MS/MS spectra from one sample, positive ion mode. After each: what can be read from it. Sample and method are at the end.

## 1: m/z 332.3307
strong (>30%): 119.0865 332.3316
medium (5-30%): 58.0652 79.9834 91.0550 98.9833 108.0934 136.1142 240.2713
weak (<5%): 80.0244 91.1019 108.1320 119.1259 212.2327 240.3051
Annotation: Fragments with one fitting formula: 119.0865 C9H11+, 91.0550 C7H7+, 58.0652 C3H8N+. tR 20 s.

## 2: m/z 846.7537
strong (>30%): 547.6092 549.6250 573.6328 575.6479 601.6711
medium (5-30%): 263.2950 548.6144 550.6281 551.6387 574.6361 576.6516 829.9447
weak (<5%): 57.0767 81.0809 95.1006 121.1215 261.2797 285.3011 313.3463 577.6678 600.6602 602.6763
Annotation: Composition C53H100NO6+; not identified further. A better scan would help confirm this. tR 52 s.

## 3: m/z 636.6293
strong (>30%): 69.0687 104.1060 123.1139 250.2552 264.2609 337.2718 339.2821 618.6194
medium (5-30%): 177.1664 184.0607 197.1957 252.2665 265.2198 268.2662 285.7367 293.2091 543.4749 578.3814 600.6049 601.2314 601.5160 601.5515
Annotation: A weak lead: Cer 41:1;O2, C41H81NO3, [M+H]+. tR 58 s.

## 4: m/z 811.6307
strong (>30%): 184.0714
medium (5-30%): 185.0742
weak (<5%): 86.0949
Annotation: Tentative composition C46H88N2O7P+. Another ion of the same compound would help confirm this. tR 72 s.

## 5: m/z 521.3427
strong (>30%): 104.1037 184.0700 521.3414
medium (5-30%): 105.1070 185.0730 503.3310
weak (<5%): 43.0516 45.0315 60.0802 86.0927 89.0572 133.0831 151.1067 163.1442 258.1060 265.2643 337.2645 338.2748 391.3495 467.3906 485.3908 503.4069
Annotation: Tentative composition C26H51NO7P+. What was isolated is the M+1 isotope of that ion. tR 79 s.

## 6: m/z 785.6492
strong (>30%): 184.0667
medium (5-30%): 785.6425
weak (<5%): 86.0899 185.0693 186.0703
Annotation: Tentative composition C45H90N2O6P+. A better scan would help confirm this. Some main peaks are unassigned, so the spectrum may be mixed. tR 81 s.

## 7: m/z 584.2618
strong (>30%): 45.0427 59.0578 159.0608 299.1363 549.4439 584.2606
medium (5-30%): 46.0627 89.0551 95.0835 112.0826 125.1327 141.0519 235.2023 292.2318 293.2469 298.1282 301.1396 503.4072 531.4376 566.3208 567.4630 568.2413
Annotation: Fragments with one fitting formula: 125.1327 C9H17+. tR 87 s.

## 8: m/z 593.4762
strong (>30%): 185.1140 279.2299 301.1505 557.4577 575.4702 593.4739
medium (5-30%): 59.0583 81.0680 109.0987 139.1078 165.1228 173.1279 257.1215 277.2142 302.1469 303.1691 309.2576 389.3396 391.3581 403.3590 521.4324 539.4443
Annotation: Tentative composition C36H65O6+. tR 88 s.

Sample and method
Organism: Homo sapiens
Mass spectrometer: 6545 Q-TOF LC/MS
Dose: 10 uL injection
Gradient duration: 120 min
Title: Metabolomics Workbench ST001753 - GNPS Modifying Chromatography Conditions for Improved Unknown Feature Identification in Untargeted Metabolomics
Keywords: GNPS
Repository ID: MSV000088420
